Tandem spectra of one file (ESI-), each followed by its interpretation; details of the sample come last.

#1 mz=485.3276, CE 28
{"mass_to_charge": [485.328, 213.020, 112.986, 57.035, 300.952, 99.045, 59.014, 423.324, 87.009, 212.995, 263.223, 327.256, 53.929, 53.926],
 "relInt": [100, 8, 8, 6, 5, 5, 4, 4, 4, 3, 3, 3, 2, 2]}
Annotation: Tentative composition C30H45O5-. Confidence 0.79. The spectrum may be mixed. It comes off at 4.0 min.
Peaks:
57.035 = C3H5O-
59.014 = C2H3O2-
87.009 = C3H3O3-
99.045 = C5H7O2-
263.223 = C14H31O4-
327.256 = C19H35O4- loss of C11H10O
485.328 = C30H45O5- (precursor)

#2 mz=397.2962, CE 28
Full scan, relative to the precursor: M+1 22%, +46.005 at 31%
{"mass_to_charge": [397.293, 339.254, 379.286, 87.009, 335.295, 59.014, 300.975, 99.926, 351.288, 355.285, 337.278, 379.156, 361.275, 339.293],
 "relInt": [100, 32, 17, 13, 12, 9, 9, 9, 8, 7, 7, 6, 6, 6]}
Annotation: Ranked ion formulas (unconfirmed): C23H41O5-, score 0.95. If C23H41O5-: peaks explained: 379.286 C23H39O4-, 361.275 C23H37O3-, 355.285 C21H39O4-, 339.254 C20H35O4-, 87.009 C3H3O3-, 59.014 C2H3O2-. Mass differences fit H2O to 379.286, 2 H2O to 361.275, C2H2O to 355.285. It comes off at 4.0 min.

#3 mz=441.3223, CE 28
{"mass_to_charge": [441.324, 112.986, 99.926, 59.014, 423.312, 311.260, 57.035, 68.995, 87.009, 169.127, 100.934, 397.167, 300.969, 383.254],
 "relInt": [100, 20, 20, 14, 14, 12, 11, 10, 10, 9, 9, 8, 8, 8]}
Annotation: Tentative composition C25H45O6-. This scan alone may not settle the call. The spectrum may be mixed. It comes off at 4.0 min.

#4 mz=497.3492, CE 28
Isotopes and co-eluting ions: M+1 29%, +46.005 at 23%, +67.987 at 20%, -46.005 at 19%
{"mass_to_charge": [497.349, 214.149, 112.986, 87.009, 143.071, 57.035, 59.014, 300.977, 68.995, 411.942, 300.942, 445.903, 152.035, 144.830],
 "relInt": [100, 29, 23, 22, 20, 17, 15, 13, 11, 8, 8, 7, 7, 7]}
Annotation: Tentative composition C28H49O7-. This scan alone may not settle the call. It comes off at 4.0 min.

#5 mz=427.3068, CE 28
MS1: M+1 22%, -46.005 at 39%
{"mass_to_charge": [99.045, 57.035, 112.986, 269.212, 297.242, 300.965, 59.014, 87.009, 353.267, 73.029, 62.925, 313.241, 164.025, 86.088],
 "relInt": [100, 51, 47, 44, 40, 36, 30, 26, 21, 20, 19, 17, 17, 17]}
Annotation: Small ions: 99.045 C5H7O2-, 87.009 C3H3O3-, 73.029 C3H5O2-, 59.014 C2H3O2-, 57.035 C3H5O-. It comes off at 4.0 min.

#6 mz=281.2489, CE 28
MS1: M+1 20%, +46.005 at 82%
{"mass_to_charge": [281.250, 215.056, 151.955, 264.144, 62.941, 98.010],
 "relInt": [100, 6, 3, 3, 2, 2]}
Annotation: The ion is C18H33O2-. It comes off at 4.0 min.

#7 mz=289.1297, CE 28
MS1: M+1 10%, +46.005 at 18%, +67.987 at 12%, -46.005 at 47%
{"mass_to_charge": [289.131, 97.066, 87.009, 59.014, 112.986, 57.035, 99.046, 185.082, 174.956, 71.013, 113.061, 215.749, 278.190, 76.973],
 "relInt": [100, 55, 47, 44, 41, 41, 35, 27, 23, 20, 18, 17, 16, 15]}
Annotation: Tentative composition C13H21O7-. This scan alone may not settle the call. Confidence 0.71. It comes off at 4.0 min.
Peaks:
57.035 = C3H5O-
59.014 = C2H3O2-
71.013 = C3H3O2-
87.009 = C3H3O3-
97.066 = C6H9O- loss of C7H12O6
99.046 = C5H7O2- loss of C8H14O5
113.061 = C6H9O2- loss of C7H12O5
185.082 = C9H13O4- loss of C4H8O3
289.131 = C13H21O7- (precursor)

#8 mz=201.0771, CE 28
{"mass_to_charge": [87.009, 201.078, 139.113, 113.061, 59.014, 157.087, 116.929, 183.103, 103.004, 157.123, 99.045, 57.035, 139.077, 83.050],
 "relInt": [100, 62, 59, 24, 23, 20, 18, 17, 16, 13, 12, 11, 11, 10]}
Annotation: Tentative composition C9H13O5-. This scan alone may not settle the call. Confidence 0.83. The spectrum may be mixed. It comes off at 4.0 min.
Peaks:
57.035 = C3H5O- loss of C6H8O4
59.014 = C2H3O2- loss of C7H10O3
83.050 = C5H7O- loss of C4H6O4
87.009 = C3H3O3- loss of C6H10O2
99.045 = C5H7O2- loss of C4H6O3
103.004 = C3H3O4- loss of C6H10O
113.061 = C6H9O2- loss of C3H4O3
139.077 = C8H11O2- loss of CH2O3
157.087 = C8H13O3- loss of CO2
201.078 = C9H13O5- (precursor)

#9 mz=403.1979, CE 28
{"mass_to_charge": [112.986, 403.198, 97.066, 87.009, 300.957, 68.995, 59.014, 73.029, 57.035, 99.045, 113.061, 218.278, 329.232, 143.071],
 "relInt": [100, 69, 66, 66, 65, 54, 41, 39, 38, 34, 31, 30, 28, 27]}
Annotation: Tentative composition C19H31O9-. The call may need more than this one scan. Confidence 0.77. The spectrum may be mixed. It comes off at 4.0 min.
Peaks:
57.035 = C3H5O-
59.014 = C2H3O2-
73.029 = C3H5O2-
87.009 = C3H3O3-
97.066 = C6H9O-
99.045 = C5H7O2-
113.061 = C6H9O2-
143.071 = C7H11O3-
403.198 = C19H31O9- (precursor)

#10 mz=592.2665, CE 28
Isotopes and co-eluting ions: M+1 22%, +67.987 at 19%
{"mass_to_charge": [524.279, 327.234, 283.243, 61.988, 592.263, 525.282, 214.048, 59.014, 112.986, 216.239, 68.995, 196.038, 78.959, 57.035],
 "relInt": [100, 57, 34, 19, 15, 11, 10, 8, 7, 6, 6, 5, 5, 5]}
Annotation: Tentative composition C28H44NNaO9P-. This ion alone may not settle the call. Confidence 0.84. It comes off at 4.0 min.
Peaks:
57.035 = C3H5O-
59.014 = C2H3O2-
68.995 = CH2NaO2-
78.959 = O3P-
112.986 = C2H2NaO4-
283.243 = C21H31-
327.234 = C22H31O2-
524.279 = C27H43NO7P- loss of CHNaO2
592.263 = C28H44NNaO9P- (precursor)

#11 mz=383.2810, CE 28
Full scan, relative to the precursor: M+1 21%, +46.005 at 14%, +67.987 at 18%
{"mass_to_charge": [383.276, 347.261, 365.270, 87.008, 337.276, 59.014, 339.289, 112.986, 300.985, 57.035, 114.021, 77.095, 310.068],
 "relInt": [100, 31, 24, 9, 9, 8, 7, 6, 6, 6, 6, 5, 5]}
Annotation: Mass differences fit H2O to 365.270, CH2O2 to 337.276. Small ions: 87.008 C3H3O3-, 59.014 C2H3O2-, 57.035 C3H5O-. It comes off at 4.1 min.

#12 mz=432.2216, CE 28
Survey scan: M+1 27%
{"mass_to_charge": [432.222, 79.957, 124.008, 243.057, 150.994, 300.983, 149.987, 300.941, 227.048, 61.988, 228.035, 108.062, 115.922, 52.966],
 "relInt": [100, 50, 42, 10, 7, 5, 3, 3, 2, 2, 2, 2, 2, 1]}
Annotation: Tentative composition C22H35NNaO4S-. This ion alone may not settle the call. Confidence 0.59. It comes off at 4.1 min.
Peaks:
124.008 = C2H6NO3S-
149.987 = C3H4NO4S-
228.035 = C9H10NO4S-
243.057 = C10H13NO4S-•
432.222 = C22H35NNaO4S- (precursor)

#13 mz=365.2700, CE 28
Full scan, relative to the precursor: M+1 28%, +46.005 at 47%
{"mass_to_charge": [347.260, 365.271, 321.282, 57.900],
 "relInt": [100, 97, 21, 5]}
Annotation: Ion C22H37O4-, likely [M-H]- of C22H38O4; structure open. Confidence 0.89. It comes off at 4.1 min.
Peaks:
347.260 = C22H35O3- loss of H2O
365.271 = C22H37O4- (precursor)
Structure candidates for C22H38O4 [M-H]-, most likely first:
37% 8,13-dimethylicosa-8,12-dienedioic acid, CC(=CCCC=C(C)CCCCCCC(=O)O)CCCCCCC(=O)O
10% 11-ethenyl-8,11-dimethyloctadec-8-enedioic acid, C=CC(C)(CC=C(C)CCCCCCC(=O)O)CCCCCCC(=O)O
7% 2-methyl-19-methylideneicos-9-enedioic acid, C=C(CCCCCCCCC=CCCCCCCC(C)C(=O)O)C(=O)O
6% 9,12-dimethylicosa-8,12-dienedioic acid, CC(=CCCCCCCC(=O)O)CCC(C)=CCCCCCCC(=O)O
40% none of these

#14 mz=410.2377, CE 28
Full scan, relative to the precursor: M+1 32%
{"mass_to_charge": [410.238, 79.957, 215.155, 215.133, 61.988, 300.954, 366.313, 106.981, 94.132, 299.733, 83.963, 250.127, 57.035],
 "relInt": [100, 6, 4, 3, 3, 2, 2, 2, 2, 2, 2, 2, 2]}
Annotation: Tentative composition C22H36NO4S-. This scan alone may not settle the call. It comes off at 4.1 min.

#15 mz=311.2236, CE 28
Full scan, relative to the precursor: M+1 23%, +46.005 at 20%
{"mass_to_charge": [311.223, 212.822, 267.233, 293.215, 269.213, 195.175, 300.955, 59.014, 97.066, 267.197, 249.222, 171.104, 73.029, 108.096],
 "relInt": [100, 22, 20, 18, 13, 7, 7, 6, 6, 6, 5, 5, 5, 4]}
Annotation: Ion C18H31O4-, likely [M-H]- of C18H32O4; structure open. It comes off at 4.1 min.

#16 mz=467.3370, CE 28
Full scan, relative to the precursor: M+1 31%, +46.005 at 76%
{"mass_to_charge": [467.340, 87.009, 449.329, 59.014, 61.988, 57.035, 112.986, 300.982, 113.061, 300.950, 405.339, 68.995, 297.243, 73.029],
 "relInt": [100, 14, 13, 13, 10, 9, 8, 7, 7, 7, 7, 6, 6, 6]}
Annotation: The ion is C27H47O6-. This scan alone may not settle the call. Confidence 0.90. It comes off at 4.1 min.
Peaks:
57.035 = C3H5O-
59.014 = C2H3O2-
73.029 = C3H5O2-
87.009 = C3H3O3-
113.061 = C6H9O2-
405.339 = C26H45O3- loss of CH2O3
449.329 = C27H45O5- loss of H2O
467.340 = C27H47O6- (precursor)

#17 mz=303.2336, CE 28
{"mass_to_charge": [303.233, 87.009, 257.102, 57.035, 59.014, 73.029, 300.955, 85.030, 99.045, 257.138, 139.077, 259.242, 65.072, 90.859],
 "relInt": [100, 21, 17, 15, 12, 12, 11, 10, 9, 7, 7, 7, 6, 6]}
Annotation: The ion is C20H31O2-. This scan alone may not settle the call. The spectrum may be mixed. It comes off at 4.1 min.

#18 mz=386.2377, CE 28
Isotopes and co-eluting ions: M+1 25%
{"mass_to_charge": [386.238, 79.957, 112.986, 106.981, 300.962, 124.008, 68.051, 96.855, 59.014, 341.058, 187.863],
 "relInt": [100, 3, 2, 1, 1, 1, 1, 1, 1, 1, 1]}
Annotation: Tentatively the lipid FA 18:2 amide of taurine (C20H37NO4S, [M-H]-). This scan alone may not settle the call. Confidence 0.57. It comes off at 4.1 min.
Peaks:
59.014 = C2H3O2-
68.051 = C4H6N-
106.981 = C2H3O3S-
124.008 = C2H6NO3S-
386.238 = C20H36NO4S- (precursor)

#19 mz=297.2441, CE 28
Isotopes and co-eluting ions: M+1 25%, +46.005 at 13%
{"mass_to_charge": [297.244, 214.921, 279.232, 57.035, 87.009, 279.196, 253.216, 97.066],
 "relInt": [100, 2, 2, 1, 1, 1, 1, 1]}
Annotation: The ion is C18H33O3-. Confidence 0.99. It comes off at 4.1 min.
Peaks:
57.035 = C3H5O-
87.009 = C3H3O3-
97.066 = C6H9O-
279.232 = C18H31O2- loss of H2O
297.244 = C18H33O3- (precursor)

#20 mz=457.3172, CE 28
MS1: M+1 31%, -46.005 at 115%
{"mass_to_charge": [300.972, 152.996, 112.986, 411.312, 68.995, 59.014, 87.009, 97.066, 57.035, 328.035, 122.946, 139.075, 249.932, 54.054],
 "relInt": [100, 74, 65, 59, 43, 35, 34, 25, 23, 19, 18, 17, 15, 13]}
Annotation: Mass differences fit CH2O2 to 411.312. Small ions: 97.066 C6H9O-, 87.009 C3H3O3-, 59.014 C2H3O2-, 57.035 C3H5O-. It comes off at 4.2 min.

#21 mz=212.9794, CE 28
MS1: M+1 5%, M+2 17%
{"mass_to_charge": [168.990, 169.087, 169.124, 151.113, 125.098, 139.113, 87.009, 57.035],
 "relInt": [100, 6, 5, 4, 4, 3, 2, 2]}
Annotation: [M-H]- of C4HF7O2; probably PFBA, O=C(O)C(F)(F)C(F)(F)C(F)(F)F or a near isomer. Likely class: Alkyl halides. Confidence 0.84. It comes off at 4.2 min.
Peaks:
168.990 = C3F7- loss of CO2
Structure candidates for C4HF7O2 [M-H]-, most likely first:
49% PFBA, O=C(O)C(F)(F)C(F)(F)C(F)(F)F
51% none of these

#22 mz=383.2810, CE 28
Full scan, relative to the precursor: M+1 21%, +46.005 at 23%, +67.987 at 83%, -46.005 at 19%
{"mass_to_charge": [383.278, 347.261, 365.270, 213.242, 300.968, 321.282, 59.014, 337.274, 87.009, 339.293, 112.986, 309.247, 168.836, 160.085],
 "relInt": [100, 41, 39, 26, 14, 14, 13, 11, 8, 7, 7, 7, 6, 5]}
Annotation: Mass differences fit H2O to 365.270, 2 H2O to 347.261. Small ions: 87.009 C3H3O3-, 59.014 C2H3O2-. It comes off at 4.2 min.

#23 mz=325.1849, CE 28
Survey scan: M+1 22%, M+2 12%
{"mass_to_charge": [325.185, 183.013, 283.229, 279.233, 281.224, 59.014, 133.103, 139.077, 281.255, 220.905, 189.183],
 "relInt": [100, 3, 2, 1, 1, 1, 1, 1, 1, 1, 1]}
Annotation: Tentative composition C18H29O3S-. This scan alone may not settle the call. It comes off at 4.3 min.

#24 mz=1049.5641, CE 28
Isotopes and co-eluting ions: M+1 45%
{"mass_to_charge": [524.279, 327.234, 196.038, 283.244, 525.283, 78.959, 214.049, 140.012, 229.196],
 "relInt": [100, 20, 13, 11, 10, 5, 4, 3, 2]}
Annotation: Tentative composition C54H87N2O14P2-. Some main peaks are unassigned, so the spectrum may be mixed. It comes off at 4.3 min.

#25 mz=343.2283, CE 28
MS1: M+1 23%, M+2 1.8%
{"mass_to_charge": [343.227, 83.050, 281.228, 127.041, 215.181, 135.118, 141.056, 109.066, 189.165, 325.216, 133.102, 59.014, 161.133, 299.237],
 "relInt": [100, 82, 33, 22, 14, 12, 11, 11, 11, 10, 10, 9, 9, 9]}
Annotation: Tentatively the lipid FA 22:6;O (C22H32O3, [M-H]-). Confidence 0.58. It comes off at 4.3 min.
Peaks:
59.014 = C2H3O2-
83.050 = C5H7O-
109.066 = C7H9O-
127.041 = C6H7O3-
133.102 = C10H13-
135.118 = C10H15-
141.056 = C7H9O3-
161.133 = C12H17- loss of C10H14O3
189.165 = C14H21- loss of C8H10O3
215.181 = C16H23- loss of C6H8O3
281.228 = C21H29- loss of CH2O3
343.227 = C22H31O3- (precursor)

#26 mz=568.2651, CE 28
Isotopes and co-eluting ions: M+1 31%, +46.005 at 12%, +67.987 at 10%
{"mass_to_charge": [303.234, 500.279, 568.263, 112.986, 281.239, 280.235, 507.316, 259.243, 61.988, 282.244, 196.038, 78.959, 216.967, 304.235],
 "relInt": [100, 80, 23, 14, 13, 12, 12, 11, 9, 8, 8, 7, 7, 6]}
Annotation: No confident match or formula. It comes off at 4.3 min.

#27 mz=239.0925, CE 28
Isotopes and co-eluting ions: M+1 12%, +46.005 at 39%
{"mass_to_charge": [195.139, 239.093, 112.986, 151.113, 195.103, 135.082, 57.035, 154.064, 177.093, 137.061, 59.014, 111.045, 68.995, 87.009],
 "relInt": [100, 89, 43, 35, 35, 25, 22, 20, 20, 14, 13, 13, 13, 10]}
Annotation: The ion is C12H15O5-. Confidence 0.96. It comes off at 4.3 min.
Peaks:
57.035 = C3H5O- loss of C9H10O4
59.014 = C2H3O2- loss of C10H12O3
87.009 = C3H3O3- loss of C9H12O2
111.045 = C6H7O2- loss of C6H8O3
135.082 = C9H11O- loss of C3H4O4
137.061 = C8H9O2- loss of C4H6O3
151.113 = C10H15O- loss of C2O4
154.064 = C8H10O3-•
177.093 = C11H13O2- loss of CH2O3
195.103 = C11H15O3- loss of CO2
239.093 = C12H15O5- (precursor)

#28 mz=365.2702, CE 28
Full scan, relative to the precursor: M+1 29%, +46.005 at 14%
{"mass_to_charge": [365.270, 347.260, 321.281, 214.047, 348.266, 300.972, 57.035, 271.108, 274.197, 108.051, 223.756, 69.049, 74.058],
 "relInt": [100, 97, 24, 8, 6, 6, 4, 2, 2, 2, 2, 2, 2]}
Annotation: Ion C22H37O4-, likely [M-H]- of C22H38O4; structure open. Likely class: Fatty Acyls. This scan alone may not settle the call. Confidence 0.92. It comes off at 4.4 min.
Peaks:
321.281 = C21H37O2- loss of CO2
347.260 = C22H35O3- loss of H2O
365.270 = C22H37O4- (precursor)

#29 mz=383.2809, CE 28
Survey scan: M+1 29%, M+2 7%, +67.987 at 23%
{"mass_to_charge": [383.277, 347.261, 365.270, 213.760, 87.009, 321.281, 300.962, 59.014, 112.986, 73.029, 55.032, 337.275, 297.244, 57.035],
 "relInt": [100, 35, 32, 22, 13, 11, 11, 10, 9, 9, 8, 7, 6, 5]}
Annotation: Mass differences fit H2O to 365.270, CH2O2 to 337.275. Small ions: 87.009 C3H3O3-, 59.014 C2H3O2-, 57.035 C3H5O-. It comes off at 4.4 min.

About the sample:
Source: Mus musculus
Instrument: Thermo Q Exactive HF hybrid Orbitrap
Material: liver
Medium: standard chow diet
Dataset: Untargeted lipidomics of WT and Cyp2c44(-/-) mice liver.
